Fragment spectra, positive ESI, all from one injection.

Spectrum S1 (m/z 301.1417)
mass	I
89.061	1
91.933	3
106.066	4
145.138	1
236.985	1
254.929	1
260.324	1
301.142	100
Low-mass fragments fit 106.066 C7H8N+, 89.061 C4H9O2+. Possible markers: 89.061 (polyethylene glycol unit). No formula scored well. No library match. Elutes at 0.0 min.

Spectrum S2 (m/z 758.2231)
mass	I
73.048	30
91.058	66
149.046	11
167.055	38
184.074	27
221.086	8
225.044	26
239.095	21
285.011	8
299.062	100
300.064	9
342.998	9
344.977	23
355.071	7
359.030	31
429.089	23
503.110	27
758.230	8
Likely siloxane background ion. (p = 0.95). Elutes at 0.0 min.

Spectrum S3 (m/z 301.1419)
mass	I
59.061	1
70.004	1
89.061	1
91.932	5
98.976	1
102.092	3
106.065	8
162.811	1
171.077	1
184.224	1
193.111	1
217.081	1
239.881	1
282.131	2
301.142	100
Low-mass fragments fit 106.065 C7H8N+, 89.061 C4H9O2+, 59.061 C2H7N2+. No formula scored well. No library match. Elutes at 0.2 min.

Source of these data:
Organism: Homo sapiens
Acquired on: Q-Exactive
Preparation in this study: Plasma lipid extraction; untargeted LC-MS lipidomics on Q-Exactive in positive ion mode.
Material: plasma
Clinical group: early-stage lung cancer
Method: positive mode LC-MS, Q-Exactive
Project: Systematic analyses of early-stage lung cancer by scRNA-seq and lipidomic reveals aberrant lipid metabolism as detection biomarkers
